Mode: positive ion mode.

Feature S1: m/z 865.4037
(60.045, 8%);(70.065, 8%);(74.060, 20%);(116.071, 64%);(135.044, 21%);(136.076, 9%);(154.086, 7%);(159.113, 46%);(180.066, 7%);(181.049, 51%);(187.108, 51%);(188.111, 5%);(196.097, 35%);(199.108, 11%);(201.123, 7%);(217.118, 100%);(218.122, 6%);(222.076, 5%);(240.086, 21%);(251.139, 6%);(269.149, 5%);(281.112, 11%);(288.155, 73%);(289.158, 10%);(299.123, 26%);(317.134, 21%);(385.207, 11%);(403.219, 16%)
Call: Low-mass fragments fit 154.086 C8H12NO2+, 116.071 C5H10NO2+, 74.060 C3H8NO+, 70.065 C4H8N+, 60.045 C2H6NO+. Formula: undetermined. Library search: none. Observed at 1.3 min.

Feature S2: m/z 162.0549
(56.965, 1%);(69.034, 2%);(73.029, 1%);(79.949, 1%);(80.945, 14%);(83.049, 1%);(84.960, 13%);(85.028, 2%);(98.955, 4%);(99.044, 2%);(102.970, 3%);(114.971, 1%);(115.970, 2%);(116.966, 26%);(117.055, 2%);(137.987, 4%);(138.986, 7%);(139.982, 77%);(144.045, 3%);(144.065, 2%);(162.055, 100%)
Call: Reads as magnesium adduct ion (MgC3H12N3OS+). Observed at 1.1 min.

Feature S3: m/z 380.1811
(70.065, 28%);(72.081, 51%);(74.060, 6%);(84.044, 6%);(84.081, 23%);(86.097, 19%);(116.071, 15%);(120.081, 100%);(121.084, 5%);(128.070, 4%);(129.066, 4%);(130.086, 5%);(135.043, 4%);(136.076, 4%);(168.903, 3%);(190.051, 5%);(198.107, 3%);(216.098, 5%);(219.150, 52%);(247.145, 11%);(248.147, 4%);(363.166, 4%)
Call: [M+H]+ of C18H25N3O6; a weak lead is Val-Phe-Asp, CC(C)C(N)C(=O)NC(Cc1ccccc1)C(=O)NC(CC(=O)O)C(=O)O or something close to it. Observed at 1.2 min.
Possible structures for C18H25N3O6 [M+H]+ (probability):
0.61 Val-Phe-Asp, CC(C)C(N)C(=O)NC(Cc1ccccc1)C(=O)NC(CC(=O)O)C(=O)O
0.39 other
Assigned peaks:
m/z 247.145 C14H19N2O2+
m/z 219.150 C13H19N2O+
m/z 216.098 C8H14N3O4+
m/z 190.051 C10H8NO3+
m/z 136.076 C8H10NO+
m/z 130.086 C6H12NO2+
m/z 129.066 C5H9N2O2+
m/z 120.081 C8H10N+
m/z 116.071 C5H10NO2+
m/z 86.097 C5H12N+
m/z 84.081 C5H10N+
m/z 84.044 C4H6NO+
m/z 74.060 C3H8NO+
m/z 72.081 C4H10N+
m/z 70.065 C4H8N+

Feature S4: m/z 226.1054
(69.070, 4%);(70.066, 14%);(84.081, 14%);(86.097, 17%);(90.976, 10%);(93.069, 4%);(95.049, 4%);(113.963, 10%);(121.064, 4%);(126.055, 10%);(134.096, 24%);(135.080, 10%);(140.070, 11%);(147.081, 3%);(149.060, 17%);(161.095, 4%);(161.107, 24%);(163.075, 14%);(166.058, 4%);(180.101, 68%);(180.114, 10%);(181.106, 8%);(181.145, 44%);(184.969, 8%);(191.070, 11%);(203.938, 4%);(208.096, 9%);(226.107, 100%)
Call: Ion C11H16NO4+, likely [M+H]+ of C11H15NO4; structure open. Observed at 1.2 min.
Assigned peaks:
m/z 226.107 precursor
m/z 208.096 C11H14NO3+ (H2O lost)
m/z 191.070 C11H11O3+ (H2O + NH3 lost)
m/z 180.101 C10H14NO2+ (CH2O2 lost)
m/z 163.075 C10H11O2+ (CH5NO2 lost)
m/z 149.060 C9H9O2+ (C2H7NO2 lost)
m/z 147.081 C10H11O+ (CH5NO3 lost)
m/z 140.070 C7H10NO2+ (C4H6O2 lost)
m/z 135.080 C9H11O+ (C2H5NO3 lost)
m/z 134.096 C9H12N+ (C2H4O4 lost)
m/z 126.055 C6H8NO2+
m/z 121.064 C8H9O+
m/z 95.049 C6H7O+
m/z 93.069 C7H9+
m/z 86.097 C5H12N+
m/z 84.081 C5H10N+
m/z 70.066 C4H8N+
m/z 69.070 C5H9+

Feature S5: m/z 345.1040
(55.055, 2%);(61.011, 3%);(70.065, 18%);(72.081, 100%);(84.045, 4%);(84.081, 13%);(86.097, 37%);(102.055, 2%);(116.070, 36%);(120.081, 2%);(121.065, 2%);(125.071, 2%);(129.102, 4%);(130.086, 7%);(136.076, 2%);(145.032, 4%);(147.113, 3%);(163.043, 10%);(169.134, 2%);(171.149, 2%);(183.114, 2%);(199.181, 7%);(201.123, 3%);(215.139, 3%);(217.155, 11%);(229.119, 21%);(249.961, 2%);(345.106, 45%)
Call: Low-mass fragments fit 116.070 C5H10NO2+, 86.097 C5H12N+, 84.081 C5H10N+, 72.081 C4H10N+, 70.065 C4H8N+. Formula: undetermined. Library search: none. Observed at 1.3 min.

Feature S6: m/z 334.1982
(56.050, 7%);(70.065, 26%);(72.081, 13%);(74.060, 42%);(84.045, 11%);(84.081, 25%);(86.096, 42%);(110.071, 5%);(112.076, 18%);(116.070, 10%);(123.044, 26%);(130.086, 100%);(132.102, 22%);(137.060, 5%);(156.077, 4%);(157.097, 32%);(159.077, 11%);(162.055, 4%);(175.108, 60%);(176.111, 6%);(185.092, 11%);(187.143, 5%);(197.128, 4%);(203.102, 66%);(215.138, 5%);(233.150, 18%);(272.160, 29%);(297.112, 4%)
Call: [M+H]+ of C14H27N3O6; a weak lead is Thr-Thr-Leu, CC(C)CC(NC(=O)C(NC(=O)C(N)C(C)O)C(C)O)C(=O)O or something close to it. Observed at 1.1 min.
Possible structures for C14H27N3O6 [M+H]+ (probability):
0.15 Thr-Thr-Leu, CC(C)CC(NC(=O)C(NC(=O)C(N)C(C)O)C(C)O)C(=O)O
0.11 Thr-Thr-Ile, CCC(C)C(NC(=O)C(NC(=O)C(N)C(C)O)C(C)O)C(=O)O
0.74 other
Assigned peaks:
m/z 272.160 C12H22N3O4+ (C2H6O2 lost)
m/z 233.150 C10H21N2O4+
m/z 215.138 C10H19N2O3+
m/z 203.102 C8H15N2O4+
m/z 197.128 C10H17N2O2+
m/z 187.143 C9H19N2O2+
m/z 185.092 C8H13N2O3+
m/z 175.108 C7H15N2O3+
m/z 162.055 C9H8NO2+
m/z 159.077 C6H11N2O3+
m/z 157.097 C7H13N2O2+
m/z 156.077 C6H10N3O2+
m/z 137.060 C8H9O2+
m/z 132.102 C6H14NO2+
m/z 130.086 C6H12NO2+
m/z 123.044 C7H7O2+
m/z 116.070 C5H10NO2+
m/z 112.076 C6H10NO+
m/z 110.071 C5H8N3+
m/z 86.096 C5H12N+
m/z 84.081 C5H10N+
m/z 84.045 C4H6NO+
m/z 74.060 C3H8NO+
m/z 72.081 C4H10N+
m/z 70.065 C4H8N+
m/z 56.050 C3H6N+

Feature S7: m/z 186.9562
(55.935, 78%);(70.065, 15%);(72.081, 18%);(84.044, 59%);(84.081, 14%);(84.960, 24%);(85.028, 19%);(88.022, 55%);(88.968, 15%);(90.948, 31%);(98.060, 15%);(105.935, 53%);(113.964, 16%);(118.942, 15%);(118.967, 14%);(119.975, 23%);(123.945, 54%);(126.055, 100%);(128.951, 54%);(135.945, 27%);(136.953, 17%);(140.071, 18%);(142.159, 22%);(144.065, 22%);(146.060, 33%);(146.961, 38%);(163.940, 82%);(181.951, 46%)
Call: Reads as iron adduct ion (FeC4H5NO4+). Observed at 1.2 min.

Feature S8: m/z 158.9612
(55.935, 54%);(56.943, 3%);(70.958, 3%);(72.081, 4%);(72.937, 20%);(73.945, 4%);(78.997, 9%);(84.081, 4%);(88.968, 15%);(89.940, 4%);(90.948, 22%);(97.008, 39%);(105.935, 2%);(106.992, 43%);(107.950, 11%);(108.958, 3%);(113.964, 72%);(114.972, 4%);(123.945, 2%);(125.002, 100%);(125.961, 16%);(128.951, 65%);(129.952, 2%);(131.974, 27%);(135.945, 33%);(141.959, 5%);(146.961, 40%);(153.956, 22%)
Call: Likely inorganic or metal-containing ion. Observed at 1.2 min.

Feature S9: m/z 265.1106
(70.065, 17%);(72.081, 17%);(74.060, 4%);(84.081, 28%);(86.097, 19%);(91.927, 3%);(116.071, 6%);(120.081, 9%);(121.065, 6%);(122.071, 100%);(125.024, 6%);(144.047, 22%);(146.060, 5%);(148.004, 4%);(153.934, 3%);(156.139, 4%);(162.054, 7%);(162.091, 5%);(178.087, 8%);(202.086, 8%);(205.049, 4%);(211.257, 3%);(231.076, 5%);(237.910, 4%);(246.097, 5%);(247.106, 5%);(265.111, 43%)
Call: Tentative composition C12H17N4OS+. A better scan would help confirm this. Observed at 1.1 min.
Assigned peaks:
m/z 265.111 precursor
m/z 162.091 C10H12NO+
m/z 146.060 C9H8NO+
m/z 144.047 C6H10NOS+
m/z 122.071 C6H8N3+
m/z 121.065 C8H9O+
m/z 120.081 C8H10N+
m/z 86.097 C5H12N+
m/z 84.081 C5H10N+
m/z 74.060 C3H8NO+
m/z 72.081 C4H10N+
m/z 70.065 C4H8N+

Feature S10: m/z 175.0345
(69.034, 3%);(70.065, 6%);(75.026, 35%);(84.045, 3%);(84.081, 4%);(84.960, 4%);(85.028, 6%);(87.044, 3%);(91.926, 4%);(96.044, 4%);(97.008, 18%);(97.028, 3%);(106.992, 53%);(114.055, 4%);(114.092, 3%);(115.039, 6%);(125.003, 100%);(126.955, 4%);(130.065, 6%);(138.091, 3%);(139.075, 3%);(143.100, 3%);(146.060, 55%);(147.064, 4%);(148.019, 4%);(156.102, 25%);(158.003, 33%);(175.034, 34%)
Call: Formula: undetermined. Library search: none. Observed at 1.3 min.

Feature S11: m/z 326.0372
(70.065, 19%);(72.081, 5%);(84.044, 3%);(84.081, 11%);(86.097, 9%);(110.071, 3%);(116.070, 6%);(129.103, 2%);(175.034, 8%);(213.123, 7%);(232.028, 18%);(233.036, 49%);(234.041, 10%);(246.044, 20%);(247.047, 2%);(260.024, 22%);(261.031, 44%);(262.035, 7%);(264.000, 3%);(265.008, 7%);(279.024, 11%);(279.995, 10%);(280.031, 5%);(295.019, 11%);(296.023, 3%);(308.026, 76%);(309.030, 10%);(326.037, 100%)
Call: Likely Urothion, CSc1c(C(O)CO)sc2nc3nc(N)[nH]c(=O)c3nc12 (C11H11N5O3S2, [M+H]+). Observed at 1.3 min.
Possible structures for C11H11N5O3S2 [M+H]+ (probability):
0.77 Urothion, CSc1c(C(O)CO)sc2nc3nc(N)[nH]c(=O)c3nc12
0.23 other
Assigned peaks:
m/z 326.037 precursor
m/z 308.026 C11H10N5O2S2+ (H2O lost)
m/z 295.019 C10H9N5O2S2+•
m/z 280.031 C10H10N5OS2+ (CH2O2 lost)
m/z 279.995 C9H6N5O2S2+ (C2H6O lost)
m/z 279.024 C10H9N5OS2+•
m/z 261.031 C10H7N5O2S+•
m/z 260.024 C10H6N5O2S+ (CH6OS lost)
m/z 246.044 C10H8N5OS+ (CH4O2S lost)
m/z 233.036 C9H7N5OS+•
m/z 232.028 C9H6N5OS+ (C2H6O2S lost)
m/z 70.065 C4H8N+

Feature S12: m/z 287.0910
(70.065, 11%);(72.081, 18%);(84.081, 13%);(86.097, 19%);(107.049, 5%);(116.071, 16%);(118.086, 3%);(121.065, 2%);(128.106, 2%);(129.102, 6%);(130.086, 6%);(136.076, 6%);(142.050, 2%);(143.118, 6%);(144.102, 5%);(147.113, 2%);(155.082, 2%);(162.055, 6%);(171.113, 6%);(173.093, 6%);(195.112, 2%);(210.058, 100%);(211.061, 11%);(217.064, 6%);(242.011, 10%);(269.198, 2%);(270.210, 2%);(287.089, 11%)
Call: Low-mass fragments fit 116.071 C5H10NO2+, 107.049 C7H7O+, 86.097 C5H12N+, 84.081 C5H10N+, 72.081 C4H10N+, 70.065 C4H8N+. Formula: undetermined. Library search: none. Observed at 1.2 min.

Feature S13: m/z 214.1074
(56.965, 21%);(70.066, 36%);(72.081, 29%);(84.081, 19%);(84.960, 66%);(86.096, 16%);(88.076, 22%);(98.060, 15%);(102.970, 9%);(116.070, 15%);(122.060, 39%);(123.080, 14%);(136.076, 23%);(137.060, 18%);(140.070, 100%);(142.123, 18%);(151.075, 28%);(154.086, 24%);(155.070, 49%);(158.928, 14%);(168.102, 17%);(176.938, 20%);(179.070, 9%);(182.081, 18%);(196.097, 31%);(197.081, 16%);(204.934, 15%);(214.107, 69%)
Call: Ion C10H16NO4+, likely [M+H]+ of C10H15NO4; structure open. Observed at 1.1 min.
Assigned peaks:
m/z 214.107 precursor
m/z 197.081 C10H13O4+ (NH3 lost)
m/z 196.097 C10H14NO3+ (H2O lost)
m/z 182.081 C9H12NO3+ (CH4O lost)
m/z 179.070 C10H11O3+ (H2O + NH3 lost)
m/z 168.102 C9H14NO2+ (CH2O2 lost)
m/z 155.070 C8H11O3+ (C2H5NO lost)
m/z 154.086 C8H12NO2+ (C2H4O2 lost)
m/z 151.075 C9H11O2+ (CH5NO2 lost)
m/z 142.123 C8H16NO+ (C2O3 lost)
m/z 140.070 C7H10NO2+ (C3H6O2 lost)
m/z 137.060 C8H9O2+ (C2H7NO2 lost)
m/z 136.076 C8H10NO+ (C2H6O3 lost)
m/z 123.080 C8H11O+ (C2H5NO3 lost)
m/z 122.060 C7H8NO+ (C3H8O3 lost)
m/z 116.070 C5H10NO2+ (C5H6O2 lost)
m/z 98.060 C5H8NO+
m/z 88.076 C4H10NO+
m/z 86.096 C5H12N+
m/z 84.081 C5H10N+
m/z 72.081 C4H10N+
m/z 70.066 C4H8N+

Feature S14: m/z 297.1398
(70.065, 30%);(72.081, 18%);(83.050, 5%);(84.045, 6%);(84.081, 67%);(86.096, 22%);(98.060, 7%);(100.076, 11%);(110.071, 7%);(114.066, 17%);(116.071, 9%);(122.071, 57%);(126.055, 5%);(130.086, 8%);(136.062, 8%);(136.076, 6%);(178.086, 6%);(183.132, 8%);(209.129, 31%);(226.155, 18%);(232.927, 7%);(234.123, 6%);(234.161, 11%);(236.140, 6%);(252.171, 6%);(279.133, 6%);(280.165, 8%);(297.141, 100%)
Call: Low-mass fragments fit 130.086 C6H12NO2+, 116.071 C5H10NO2+, 86.096 C5H12N+, 84.081 C5H10N+, 84.045 C4H6NO+, 83.050 C5H7O+, 72.081 C4H10N+, 70.065 C4H8N+. Formula: undetermined. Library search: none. Observed at 1.1 min.

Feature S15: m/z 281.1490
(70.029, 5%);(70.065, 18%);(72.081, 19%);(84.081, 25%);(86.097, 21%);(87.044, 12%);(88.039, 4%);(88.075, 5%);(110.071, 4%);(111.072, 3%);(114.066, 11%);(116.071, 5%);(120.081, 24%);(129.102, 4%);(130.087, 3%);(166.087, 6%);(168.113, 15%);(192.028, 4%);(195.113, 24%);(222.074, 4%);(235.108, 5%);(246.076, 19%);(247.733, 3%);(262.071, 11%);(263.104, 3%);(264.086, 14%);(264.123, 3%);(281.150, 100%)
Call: Tentative composition C14H21N2O4+. Observed at 1.2 min.
Assigned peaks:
m/z 281.150 precursor
m/z 264.123 C14H18NO4+ (NH3 lost)
m/z 235.108 C12H15N2O3+ (C2H6O lost)
m/z 195.113 C10H15N2O2+ (C4H6O2 lost)
m/z 166.087 C9H12NO2+
m/z 130.087 C6H12NO2+
m/z 129.102 C6H13N2O+
m/z 120.081 C8H10N+
m/z 116.071 C5H10NO2+
m/z 88.075 C4H10NO+
m/z 88.039 C3H6NO2+
m/z 87.044 C4H7O2+
m/z 86.097 C5H12N+
m/z 84.081 C5H10N+
m/z 72.081 C4H10N+
m/z 70.065 C4H8N+
m/z 70.029 C3H4NO+

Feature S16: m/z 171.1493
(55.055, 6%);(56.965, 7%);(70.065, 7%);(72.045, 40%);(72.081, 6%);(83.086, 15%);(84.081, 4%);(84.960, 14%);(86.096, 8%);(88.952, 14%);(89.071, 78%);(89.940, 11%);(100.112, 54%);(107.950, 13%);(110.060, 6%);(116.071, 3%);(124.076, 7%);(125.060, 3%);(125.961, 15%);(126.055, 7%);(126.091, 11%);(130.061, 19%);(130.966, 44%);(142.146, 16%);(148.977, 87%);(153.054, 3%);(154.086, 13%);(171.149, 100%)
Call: Ion C9H19N2O+, likely [M+H]+ of C9H18N2O; structure open. Observed at 1.3 min.

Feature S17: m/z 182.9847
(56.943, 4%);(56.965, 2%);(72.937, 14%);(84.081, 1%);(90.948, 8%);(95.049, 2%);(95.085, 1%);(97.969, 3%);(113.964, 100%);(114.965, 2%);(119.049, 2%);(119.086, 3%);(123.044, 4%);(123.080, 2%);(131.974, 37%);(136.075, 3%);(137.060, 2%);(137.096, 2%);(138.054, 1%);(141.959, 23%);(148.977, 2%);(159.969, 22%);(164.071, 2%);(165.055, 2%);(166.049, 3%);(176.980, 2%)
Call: Likely inorganic or metal-containing ion. Observed at 1.1 min.

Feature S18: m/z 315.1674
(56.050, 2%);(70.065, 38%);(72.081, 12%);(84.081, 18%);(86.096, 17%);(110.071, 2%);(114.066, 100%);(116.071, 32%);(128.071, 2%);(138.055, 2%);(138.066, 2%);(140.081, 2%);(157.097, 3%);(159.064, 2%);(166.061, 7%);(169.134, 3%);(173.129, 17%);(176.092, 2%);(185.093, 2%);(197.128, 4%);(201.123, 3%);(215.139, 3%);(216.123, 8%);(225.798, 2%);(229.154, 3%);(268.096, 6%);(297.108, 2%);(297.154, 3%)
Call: Low-mass fragments fit 116.071 C5H10NO2+, 86.096 C5H12N+, 84.081 C5H10N+, 72.081 C4H10N+, 70.065 C4H8N+. Candidate ion formulas, none certain: C13H23N4O5+, score 0.41. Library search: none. Observed at 1.3 min.

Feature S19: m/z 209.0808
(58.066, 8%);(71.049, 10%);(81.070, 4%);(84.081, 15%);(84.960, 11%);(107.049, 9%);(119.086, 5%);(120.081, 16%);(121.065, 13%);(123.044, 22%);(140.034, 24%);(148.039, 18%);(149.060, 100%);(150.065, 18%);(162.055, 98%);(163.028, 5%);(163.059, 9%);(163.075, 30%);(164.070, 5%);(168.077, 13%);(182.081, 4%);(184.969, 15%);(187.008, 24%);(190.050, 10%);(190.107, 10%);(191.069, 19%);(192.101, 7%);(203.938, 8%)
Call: Losses from the precursor: CH2O2 to 163.075, C2H4O2 to 149.060. Low-mass fragments fit 140.034 C6H6NO3+, 121.065 C8H9O+, 71.049 C4H7O+, 58.066 C3H8N+. Formula: undetermined. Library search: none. Observed at 1.2 min.

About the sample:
Species: Mus musculus
Mass spectrometer: Q Exactive
Study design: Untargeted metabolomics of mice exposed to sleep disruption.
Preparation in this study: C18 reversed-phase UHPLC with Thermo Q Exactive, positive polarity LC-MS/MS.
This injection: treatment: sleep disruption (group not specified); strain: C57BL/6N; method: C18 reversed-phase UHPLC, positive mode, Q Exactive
Title: ONR MouseStudy
